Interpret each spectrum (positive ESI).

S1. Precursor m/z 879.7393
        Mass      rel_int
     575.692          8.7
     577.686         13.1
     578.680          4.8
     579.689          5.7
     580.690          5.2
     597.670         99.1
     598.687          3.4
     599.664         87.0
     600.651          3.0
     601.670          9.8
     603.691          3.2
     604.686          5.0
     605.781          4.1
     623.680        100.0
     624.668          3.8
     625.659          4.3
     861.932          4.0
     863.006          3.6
Ion formula C55H100NaO6+; adduct and structure open. A better scan would help confirm this. RT = 70.7 min

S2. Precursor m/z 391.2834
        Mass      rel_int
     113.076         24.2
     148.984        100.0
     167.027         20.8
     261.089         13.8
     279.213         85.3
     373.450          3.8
Tentative composition C24H39O4+. A better scan would help confirm this. Some main peaks are unassigned, so the spectrum may be mixed. RT = 70.7 min

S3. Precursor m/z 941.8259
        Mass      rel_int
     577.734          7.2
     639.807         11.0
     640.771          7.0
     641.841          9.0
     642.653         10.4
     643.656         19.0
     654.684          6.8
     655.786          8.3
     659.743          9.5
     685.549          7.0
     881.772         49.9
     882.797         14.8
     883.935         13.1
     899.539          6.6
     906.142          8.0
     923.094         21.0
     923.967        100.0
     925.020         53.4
Tentative composition C59H109N2O6+. This ion alone may not settle the call. RT = 70.8 min

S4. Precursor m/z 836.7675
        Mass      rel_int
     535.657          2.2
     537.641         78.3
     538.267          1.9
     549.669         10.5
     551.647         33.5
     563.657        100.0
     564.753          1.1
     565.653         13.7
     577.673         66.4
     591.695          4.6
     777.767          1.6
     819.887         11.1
Ion formula C52H102NO6+; adduct and structure open. A better scan would help confirm this. RT = 70.8 min

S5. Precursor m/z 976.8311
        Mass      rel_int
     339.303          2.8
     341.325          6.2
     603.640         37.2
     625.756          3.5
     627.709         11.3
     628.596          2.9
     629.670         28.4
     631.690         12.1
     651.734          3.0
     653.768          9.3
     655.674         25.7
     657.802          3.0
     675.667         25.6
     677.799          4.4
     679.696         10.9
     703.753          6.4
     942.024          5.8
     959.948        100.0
Tentative composition C63H110NO6+. RT = 70.9 min

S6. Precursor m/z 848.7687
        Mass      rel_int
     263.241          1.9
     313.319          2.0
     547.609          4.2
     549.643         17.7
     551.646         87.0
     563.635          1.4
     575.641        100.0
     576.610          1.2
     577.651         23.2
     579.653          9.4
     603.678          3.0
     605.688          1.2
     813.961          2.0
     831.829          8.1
Tentative composition C53H102NO6+. A better scan would help confirm this. RT = 70.9 min

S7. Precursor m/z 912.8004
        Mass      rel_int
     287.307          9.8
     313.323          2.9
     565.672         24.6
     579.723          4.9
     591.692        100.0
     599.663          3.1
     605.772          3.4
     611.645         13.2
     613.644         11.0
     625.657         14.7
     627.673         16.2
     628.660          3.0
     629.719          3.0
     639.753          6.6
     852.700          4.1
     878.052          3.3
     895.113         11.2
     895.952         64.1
Tentative composition C58H106NO6+. RT = 71.0 min

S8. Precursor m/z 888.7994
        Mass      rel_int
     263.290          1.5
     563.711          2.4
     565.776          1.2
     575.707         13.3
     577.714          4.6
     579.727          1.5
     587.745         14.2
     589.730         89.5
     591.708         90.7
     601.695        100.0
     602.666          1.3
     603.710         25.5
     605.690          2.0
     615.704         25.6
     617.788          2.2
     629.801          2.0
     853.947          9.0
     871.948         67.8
Ion formula C56H106NO6+; adduct and structure open. A better scan would help confirm this. RT = 71.0 min

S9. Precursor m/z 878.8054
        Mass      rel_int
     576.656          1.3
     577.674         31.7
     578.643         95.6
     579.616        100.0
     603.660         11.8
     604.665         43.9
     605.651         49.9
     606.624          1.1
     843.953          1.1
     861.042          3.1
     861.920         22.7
Tentative composition C55H106NO6+. What was isolated is the M+2 isotope of that ion. RT = 71.2 min

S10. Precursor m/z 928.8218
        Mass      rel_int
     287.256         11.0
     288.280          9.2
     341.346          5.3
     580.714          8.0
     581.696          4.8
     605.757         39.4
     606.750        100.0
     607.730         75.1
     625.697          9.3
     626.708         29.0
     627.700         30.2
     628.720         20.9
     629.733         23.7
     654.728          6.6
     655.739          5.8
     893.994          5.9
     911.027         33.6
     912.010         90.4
Tentative composition C59H108NO6+. What was isolated is the M+2 isotope of that ion. RT = 71.3 min

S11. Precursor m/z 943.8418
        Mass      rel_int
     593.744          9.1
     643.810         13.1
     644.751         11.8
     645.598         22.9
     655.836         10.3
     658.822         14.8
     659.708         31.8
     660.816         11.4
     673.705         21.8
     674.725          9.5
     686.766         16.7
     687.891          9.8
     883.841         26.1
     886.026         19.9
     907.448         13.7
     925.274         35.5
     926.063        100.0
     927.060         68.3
Tentative composition C59H111N2O6+. This ion alone may not settle the call. RT = 71.4 min

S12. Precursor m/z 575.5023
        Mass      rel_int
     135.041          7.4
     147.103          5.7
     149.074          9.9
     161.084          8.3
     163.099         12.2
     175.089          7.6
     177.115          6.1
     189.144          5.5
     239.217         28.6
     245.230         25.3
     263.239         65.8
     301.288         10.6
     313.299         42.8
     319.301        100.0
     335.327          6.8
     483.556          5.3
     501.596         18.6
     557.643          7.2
Tentative composition C37H67O4+. RT = 71.4 min

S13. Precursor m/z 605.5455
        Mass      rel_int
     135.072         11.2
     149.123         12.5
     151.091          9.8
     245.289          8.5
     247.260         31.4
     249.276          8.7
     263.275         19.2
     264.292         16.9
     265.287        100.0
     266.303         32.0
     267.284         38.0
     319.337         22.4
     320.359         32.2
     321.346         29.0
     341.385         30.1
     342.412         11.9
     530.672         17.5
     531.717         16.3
Ion formula C39H73O4+; adduct and structure open. A better scan would help confirm this. RT = 71.4 min

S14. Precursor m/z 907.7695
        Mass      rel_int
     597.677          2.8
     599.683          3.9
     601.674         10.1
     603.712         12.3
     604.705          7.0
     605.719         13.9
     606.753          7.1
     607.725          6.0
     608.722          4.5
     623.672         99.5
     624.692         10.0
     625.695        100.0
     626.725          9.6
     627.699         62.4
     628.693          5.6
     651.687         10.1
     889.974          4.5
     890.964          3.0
Tentative composition C57H104NaO6+. RT = 71.5 min

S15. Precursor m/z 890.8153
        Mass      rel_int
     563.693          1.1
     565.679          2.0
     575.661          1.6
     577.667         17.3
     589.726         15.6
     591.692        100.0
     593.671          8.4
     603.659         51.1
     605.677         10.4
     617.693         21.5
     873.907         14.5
Tentative composition C56H108NO6+. RT = 71.6 min

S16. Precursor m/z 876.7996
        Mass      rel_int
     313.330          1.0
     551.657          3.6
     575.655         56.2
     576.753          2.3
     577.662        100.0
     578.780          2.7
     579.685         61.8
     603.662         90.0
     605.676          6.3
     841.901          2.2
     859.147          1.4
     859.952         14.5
Tentative composition C55H106NO6+. A better scan would help confirm this. RT = 71.7 min

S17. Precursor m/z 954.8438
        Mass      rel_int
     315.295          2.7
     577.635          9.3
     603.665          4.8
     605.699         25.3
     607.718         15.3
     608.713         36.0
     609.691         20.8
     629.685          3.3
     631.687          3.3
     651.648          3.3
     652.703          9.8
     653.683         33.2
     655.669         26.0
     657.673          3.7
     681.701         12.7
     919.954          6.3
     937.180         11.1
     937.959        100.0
Tentative composition C61H112NO6+. RT = 71.7 min

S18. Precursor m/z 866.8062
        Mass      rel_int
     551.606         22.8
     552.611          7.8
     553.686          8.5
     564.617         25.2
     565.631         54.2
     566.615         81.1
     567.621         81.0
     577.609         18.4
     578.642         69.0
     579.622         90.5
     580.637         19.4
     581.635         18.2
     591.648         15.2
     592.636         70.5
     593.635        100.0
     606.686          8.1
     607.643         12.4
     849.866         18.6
Tentative composition C54H106NO6+. What was isolated is the M+2 isotope of that ion. RT = 71.7 min

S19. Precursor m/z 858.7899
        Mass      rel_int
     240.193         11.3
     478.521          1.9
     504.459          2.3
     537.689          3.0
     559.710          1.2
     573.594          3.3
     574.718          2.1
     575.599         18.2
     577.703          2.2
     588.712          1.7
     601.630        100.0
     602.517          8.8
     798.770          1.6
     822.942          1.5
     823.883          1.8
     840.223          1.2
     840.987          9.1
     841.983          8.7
Tentative composition C55H104NO5+. RT = 71.7 min.
Annotated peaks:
- 601.630: C42H81O+

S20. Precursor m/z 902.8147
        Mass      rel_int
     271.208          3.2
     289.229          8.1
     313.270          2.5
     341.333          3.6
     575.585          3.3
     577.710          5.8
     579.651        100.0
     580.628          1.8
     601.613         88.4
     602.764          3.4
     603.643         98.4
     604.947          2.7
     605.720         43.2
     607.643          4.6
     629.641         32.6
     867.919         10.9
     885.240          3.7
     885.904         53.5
Tentative composition C57H108NO6+. RT = 71.8 min

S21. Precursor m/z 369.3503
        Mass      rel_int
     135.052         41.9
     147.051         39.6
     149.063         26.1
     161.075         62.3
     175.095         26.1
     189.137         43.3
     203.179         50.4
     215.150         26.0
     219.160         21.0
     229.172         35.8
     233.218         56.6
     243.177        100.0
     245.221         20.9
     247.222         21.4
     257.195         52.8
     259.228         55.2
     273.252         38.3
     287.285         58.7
Ion formula C27H45+; adduct and structure open. A better scan would help confirm this. Some main peaks are unassigned, so the spectrum may be mixed. RT = 71.8 min

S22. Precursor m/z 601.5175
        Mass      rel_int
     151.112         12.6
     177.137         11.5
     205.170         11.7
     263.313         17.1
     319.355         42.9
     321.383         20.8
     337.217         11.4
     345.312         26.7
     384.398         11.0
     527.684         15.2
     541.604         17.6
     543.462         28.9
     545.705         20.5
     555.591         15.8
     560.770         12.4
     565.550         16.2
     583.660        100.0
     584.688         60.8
Tentative composition C39H69O4+. A better scan would help confirm this. Some main peaks are unassigned, so the spectrum may be mixed. RT = 71.9 min

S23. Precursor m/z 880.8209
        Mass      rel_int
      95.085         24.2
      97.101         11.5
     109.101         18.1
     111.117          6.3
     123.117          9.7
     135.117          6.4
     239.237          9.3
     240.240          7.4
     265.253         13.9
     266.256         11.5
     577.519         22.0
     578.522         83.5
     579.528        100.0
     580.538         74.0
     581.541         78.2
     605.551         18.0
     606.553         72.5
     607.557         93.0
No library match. No confident formula. By mass alone: 135.117 C10H15+, 123.117 C9H15+, 111.117 C8H15+, 109.101 C8H13+, 97.101 C7H13+, 95.085 C7H11+. RT = 71.9 min

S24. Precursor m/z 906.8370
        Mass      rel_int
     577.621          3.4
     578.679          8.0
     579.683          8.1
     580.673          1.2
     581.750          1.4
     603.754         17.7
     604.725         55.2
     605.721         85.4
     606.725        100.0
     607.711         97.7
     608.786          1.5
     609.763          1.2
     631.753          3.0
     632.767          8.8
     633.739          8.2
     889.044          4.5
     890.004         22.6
Tentative composition C57H110NO6+. What was isolated is the M+2 isotope of that ion. RT = 71.9 min

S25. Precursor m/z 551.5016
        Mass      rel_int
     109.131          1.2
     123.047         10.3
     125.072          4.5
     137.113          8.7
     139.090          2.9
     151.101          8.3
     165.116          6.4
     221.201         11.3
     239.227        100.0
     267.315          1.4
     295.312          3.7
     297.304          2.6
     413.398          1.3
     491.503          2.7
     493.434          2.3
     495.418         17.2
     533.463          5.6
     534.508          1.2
Ion formula C35H67O4+; adduct and structure open. A better scan would help confirm this. RT = 72.0 min

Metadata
Organism: Papio anubis
MS platform: LTQ Orbitrap Velos (Thermo Scientific)
Study design: Study of how moderate maternal nutrient restriction causing intrauterine growth restriction affects fetal baboon cardiac tissue. Lipidomics of fetal heart tissue was done, with fetuses from control-fed or 70% diet-restricted mothers.
Run details: material: fetal cardiac tissue
Data set: MetaboLights MTBLS426 - GNPS Sexual dimorphism in the fetal cardiac response to maternal nutrient restriction.
